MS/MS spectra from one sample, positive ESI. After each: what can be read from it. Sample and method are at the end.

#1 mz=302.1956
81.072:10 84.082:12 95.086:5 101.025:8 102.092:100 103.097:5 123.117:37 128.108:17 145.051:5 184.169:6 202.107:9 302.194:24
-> Tentatively CC1(C)CC(OC(=O)CCC(=O)O)CC(C)(C)N1CCO (C15H27NO5, [M+H]+). RT 0.5 min.
Peak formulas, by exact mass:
  95.086: C7H11+
  102.092: C5H12NO+
  123.117: C9H15+
  145.051: C6H9O4+
  184.169: C11H22NO+
  202.107: C9H16NO4+
  302.194: C15H28NO5+ (precursor)
Possible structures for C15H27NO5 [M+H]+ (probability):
  CC1(C)CC(OC(=O)CCC(=O)O)CC(C)(C)N1CCO: 0.64
  CC1(C)CC(O)CC(C)(C)N1CCOC(=O)CCC(=O)O: 0.05
  CCON1C(C)(C)CC(OC(=O)CCC(=O)O)CC1(C)C: 0.04
  CC(O)N1C(C)(C)CC(OC(=O)CCC(=O)O)CC1(C)C: 0.03
  other: 0.24

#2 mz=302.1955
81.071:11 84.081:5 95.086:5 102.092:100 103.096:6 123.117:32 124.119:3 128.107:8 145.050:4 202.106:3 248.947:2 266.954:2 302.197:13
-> Tentatively CC1(C)CC(OC(=O)CCC(=O)O)CC(C)(C)N1CCO (C15H27NO5, [M+H]+). RT 0.6 min.
Peak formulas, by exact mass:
  84.081: C5H10N+
  95.086: C7H11+
  102.092: C5H12NO+
  123.117: C9H15+
  128.107: C7H14NO+
  302.197: C15H28NO5+ (precursor)
Possible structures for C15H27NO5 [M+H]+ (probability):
  CC1(C)CC(OC(=O)CCC(=O)O)CC(C)(C)N1CCO: 0.65
  CC1(C)CC(O)CC(C)(C)N1CCOC(=O)CCC(=O)O: 0.05
  CCON1C(C)(C)CC(OC(=O)CCC(=O)O)CC1(C)C: 0.04
  CC(O)N1C(C)(C)CC(OC(=O)CCC(=O)O)CC1(C)C: 0.03
  other: 0.23

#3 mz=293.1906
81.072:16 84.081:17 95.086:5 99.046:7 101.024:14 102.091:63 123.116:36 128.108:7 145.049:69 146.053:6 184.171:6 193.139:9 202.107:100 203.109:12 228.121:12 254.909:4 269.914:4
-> Fragments with one fitting formula: 128.108 C7H14NO+, 84.081 C5H10N+. Possible markers: 84.081 (lysine or pipecolate immonium). Formula: undetermined. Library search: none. RT 2.6 min.

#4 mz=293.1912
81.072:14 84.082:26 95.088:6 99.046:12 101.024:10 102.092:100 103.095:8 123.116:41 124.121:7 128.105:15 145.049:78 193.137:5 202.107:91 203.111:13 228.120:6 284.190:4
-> Fragments with one fitting formula: 123.116 C9H15+, 102.092 C5H12NO+, 84.082 C5H10N+. Possible markers: 84.082 (lysine or pipecolate immonium). Formula: undetermined. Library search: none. RT 2.6 min.

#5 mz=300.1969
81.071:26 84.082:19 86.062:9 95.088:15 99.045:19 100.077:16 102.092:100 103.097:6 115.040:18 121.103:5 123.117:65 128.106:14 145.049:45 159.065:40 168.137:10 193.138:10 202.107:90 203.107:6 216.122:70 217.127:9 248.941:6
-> Probably not a sample metabolite as such: magnesium adduct ion, MgC12H31NO4Na+. RT 2.9 min.

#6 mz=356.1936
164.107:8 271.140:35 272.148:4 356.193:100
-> Ion C18H27N3NaO3+, likely [M+Na]+ of C18H27N3O3; structure open. This ion alone may not settle the call. RT 3.0 min.
Peak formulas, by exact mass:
  164.107: C10H14NO+
  271.140: C14H20N2NaO2+
  272.148: C14H21N2NaO2+•
  356.193: C18H27N3NaO3+ (precursor)

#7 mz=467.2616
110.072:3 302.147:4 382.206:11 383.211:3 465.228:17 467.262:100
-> Ion formula probably C24H36N4NaO4+. This scan alone may not settle the call. RT 3.3 min.

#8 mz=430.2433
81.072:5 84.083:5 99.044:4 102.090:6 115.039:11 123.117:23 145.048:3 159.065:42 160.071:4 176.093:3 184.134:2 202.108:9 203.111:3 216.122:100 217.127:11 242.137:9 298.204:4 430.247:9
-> [M+H]+ of C21H35NO8, probably COC(=O)CCC(=O)OCCN1C(C)(C)CC(OC(=O)CCC(=O)OC)CC1(C)C. Class: Carboxylic acids and derivatives. RT 3.4 min.
Peak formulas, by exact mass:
  99.044: C5H7O2+
  115.039: C5H7O3+ (*C(=O)CCC(=O)OC)
  123.117: C9H15+
  159.065: C7H11O4+ (*CCOC(=O)CCC(=O)OC)
  202.108: C9H16NO4+
  216.122: C10H18NO4+
  430.247: C21H36NO8+ (precursor)
Possible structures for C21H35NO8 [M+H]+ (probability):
  COC(=O)CCC(=O)OCCN1C(C)(C)CC(OC(=O)CCC(=O)OC)CC1(C)C: 0.78
  other: 0.22

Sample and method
Sample origin: Mus musculus
Instrument: impact
Preparation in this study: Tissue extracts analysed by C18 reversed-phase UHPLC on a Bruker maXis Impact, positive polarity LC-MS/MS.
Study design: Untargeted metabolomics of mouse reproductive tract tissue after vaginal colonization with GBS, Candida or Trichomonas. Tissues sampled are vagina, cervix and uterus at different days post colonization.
Method: C18 RP-UHPLC positive maXis Impact
Material: vagina
Repository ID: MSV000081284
